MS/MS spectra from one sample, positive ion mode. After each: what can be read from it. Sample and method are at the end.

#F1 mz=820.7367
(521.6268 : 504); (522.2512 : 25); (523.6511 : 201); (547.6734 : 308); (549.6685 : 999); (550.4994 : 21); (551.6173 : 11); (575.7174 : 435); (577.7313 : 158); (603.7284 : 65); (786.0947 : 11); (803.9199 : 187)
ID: Composition C51H98NO6+; not identified further. A better scan would help confirm this. RT = 70.0 min

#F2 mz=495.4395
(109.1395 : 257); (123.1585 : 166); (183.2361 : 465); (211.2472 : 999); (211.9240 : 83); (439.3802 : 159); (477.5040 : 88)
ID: Composition C31H59O4+; not identified further. A better scan would help confirm this. RT = 69.8 min

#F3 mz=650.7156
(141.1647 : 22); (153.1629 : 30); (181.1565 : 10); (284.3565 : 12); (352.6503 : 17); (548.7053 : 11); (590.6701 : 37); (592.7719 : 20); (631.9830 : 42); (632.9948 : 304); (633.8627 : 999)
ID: Reads as inorganic or metal-containing ion. Estimated probability 0.65. RT = 70.4 min

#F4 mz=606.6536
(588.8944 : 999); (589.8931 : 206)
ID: Reads as inorganic or metal-containing ion. Estimated probability 0.80. RT = 70.1 min

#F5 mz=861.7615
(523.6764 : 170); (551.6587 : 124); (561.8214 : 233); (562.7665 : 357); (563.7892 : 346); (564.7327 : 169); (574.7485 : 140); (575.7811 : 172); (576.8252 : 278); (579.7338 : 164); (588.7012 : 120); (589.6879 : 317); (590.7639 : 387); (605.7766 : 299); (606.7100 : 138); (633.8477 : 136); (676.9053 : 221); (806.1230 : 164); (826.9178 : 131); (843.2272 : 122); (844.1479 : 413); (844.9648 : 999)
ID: Tentative composition C53H101N2O6+. Another ion of the same compound would help confirm this. RT = 69.8 min

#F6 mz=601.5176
(93.0699 : 110) C7H9+; (95.0856 : 519) C7H11+; (97.1012 : 189) C7H13+; (107.0855 : 105) C8H11+; (109.1012 : 335) C8H13+; (111.1169 : 72) C8H15+; (121.1012 : 231) C9H13+; (123.1168 : 148) C9H15+; (133.1011 : 58) C10H13+; (135.1168 : 194) C10H15+; (137.1324 : 97) C10H17+; (147.1168 : 57) C11H15+; (149.1323 : 133) C11H17+; (151.1480 : 64) C11H19+; (161.1325 : 66) C12H17+; (163.1481 : 79) C12H19+; (245.2262 : 79) C18H29+; (247.2417 : 62) C18H31+; (263.2366 : 118) C18H31O+; (265.2523 : 121) C18H33O+; (545.4930 : 62) C36H65O3+ (loss of C3H4O); (601.5182 : 999) C39H69O4+ (precursor)
ID: Ion C39H69O4+, likely [M+H-H2O]+ of C39H70O5; structure open. Estimated probability 0.85. RT = 70.1 min

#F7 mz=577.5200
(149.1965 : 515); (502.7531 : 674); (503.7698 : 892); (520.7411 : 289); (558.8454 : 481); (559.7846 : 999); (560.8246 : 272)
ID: Reads as inorganic or metal-containing ion. Estimated probability 0.65. RT = 69.8 min

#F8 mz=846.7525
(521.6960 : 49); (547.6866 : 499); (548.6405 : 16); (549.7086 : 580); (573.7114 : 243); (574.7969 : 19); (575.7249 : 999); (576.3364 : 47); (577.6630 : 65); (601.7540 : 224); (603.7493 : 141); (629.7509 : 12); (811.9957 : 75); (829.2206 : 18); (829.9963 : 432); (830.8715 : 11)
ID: Composition C53H100NO6+; not identified further. A better scan would help confirm this. RT = 70.2 min

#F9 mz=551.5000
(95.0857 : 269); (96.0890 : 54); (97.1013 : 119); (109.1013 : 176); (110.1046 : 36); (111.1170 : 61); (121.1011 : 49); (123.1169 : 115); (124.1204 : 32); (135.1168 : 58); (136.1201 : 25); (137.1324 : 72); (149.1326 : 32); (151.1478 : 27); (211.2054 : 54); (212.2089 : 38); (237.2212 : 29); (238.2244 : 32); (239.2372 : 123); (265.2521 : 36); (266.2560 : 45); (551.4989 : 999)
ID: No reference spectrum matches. Ranked ion formulas (unconfirmed): C35H67O4+ (score 0.28, explains 77%). Fragments with one fitting formula: 151.1478 C11H19+, 149.1326 C11H17+, 137.1324 C10H17+, 135.1168 C10H15+, 123.1169 C9H15+, 121.1011 C9H13+, 111.1170 C8H15+, 109.1013 C8H13+, 97.1013 C7H13+, 95.0857 C7H11+. RT = 69.9 min

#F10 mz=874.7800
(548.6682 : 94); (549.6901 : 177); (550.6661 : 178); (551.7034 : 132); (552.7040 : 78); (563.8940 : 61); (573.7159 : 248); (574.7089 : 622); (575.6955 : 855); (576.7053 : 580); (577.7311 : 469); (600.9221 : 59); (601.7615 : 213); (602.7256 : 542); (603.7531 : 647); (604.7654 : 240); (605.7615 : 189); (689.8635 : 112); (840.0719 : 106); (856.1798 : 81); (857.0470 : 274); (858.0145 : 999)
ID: Composition C55H104NO6+; not identified further. A better scan would help confirm this. RT = 70.0 min

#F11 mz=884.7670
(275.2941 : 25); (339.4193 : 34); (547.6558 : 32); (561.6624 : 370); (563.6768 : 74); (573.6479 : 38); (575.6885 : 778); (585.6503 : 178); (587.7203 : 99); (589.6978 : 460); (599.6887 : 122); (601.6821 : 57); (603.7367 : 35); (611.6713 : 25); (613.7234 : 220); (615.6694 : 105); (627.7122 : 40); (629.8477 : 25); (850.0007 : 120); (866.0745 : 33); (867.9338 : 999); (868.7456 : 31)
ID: Tentative composition C56H102NO6+. RT = 70.2 min

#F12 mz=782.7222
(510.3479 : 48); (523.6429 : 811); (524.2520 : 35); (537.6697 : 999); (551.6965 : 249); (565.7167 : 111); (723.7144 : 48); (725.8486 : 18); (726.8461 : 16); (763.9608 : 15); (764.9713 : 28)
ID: Composition C48H96NO6+; not identified further. A better scan would help confirm this. RT = 70.1 min

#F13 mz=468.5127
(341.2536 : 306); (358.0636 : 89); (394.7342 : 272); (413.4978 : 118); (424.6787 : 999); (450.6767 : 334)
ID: Composition C31H66NO+; not identified further. A better scan would help confirm this. RT = 70.3 min

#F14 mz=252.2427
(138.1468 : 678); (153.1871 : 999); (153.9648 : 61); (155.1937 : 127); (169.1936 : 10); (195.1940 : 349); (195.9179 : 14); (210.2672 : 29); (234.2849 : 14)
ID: Composition C15H30N3+; not identified further. A better scan would help confirm this. Some main peaks are unassigned, so the spectrum may be mixed. RT = 70.2 min

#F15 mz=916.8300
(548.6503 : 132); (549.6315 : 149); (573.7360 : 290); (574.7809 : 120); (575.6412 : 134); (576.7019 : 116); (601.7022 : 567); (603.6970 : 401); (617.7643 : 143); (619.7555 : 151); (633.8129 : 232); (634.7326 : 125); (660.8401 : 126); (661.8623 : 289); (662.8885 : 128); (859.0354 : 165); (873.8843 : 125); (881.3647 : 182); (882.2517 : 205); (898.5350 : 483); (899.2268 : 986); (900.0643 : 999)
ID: Tentative composition C58H110NO6+. RT = 70.1 min

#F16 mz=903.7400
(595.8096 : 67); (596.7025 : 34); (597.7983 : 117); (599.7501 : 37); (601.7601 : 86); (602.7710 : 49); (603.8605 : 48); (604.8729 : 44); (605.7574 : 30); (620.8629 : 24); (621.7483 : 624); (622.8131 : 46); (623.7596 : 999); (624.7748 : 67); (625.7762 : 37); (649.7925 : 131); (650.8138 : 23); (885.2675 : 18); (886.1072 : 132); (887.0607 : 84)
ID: Composition C57H100NaO6+; not identified further. A better scan would help confirm this. RT = 70.3 min

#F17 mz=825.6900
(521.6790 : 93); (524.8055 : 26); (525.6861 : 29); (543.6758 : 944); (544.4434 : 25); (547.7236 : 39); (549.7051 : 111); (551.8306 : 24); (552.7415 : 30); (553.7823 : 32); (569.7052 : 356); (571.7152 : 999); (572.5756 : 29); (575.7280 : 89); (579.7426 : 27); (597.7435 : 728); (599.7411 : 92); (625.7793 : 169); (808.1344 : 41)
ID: Composition C51H94NaO6+; not identified further. A better scan would help confirm this. RT = 69.9 min

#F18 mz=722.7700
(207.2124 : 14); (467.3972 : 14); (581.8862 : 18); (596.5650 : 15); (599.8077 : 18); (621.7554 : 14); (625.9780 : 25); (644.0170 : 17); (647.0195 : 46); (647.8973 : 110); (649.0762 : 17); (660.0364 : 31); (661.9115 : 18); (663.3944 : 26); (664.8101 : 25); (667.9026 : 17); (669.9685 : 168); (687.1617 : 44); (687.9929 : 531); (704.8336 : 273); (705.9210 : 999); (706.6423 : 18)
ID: Tentative composition C48H100NO2+. A better scan would help confirm this. Some main peaks are unassigned, so the spectrum may be mixed. RT = 70.0 min

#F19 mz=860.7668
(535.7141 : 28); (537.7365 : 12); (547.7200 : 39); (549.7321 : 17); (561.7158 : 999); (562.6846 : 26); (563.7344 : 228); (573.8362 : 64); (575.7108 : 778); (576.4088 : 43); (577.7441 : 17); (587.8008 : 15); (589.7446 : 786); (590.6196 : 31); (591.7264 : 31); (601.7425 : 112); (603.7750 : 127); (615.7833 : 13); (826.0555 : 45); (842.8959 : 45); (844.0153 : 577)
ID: Composition C54H102NO6+; not identified further. A better scan would help confirm this. RT = 70.3 min

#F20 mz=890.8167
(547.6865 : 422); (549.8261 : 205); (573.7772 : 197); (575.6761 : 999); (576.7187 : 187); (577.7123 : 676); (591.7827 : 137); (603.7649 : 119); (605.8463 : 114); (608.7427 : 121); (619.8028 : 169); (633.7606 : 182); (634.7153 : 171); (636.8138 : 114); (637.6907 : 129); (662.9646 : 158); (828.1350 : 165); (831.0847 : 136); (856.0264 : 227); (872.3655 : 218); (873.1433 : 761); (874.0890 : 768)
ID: Tentative composition C56H108NO6+. RT = 70.0 min

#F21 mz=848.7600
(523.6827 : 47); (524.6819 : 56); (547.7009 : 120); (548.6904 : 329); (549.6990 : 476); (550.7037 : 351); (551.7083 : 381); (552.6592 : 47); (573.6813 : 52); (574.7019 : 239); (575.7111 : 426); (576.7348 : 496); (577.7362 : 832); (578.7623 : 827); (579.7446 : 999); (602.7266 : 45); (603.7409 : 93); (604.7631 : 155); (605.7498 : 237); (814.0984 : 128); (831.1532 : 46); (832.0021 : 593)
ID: Tentative composition C53H100NO6+. The selected precursor is its M+2 isotope peak. RT = 70.4 min

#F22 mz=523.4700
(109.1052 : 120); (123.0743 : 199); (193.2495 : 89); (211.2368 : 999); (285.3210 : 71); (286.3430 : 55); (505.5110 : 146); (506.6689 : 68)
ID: Composition C33H63O4+; not identified further. A better scan would help confirm this. RT = 69.9 min

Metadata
Source: Homo sapiens
Acquired on: LTQ Orbitrap Velos
Method: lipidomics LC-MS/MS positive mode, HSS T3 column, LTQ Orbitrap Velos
Material: primary human airway epithelial cells
Treatment: mock infection
Time: 0 h
Data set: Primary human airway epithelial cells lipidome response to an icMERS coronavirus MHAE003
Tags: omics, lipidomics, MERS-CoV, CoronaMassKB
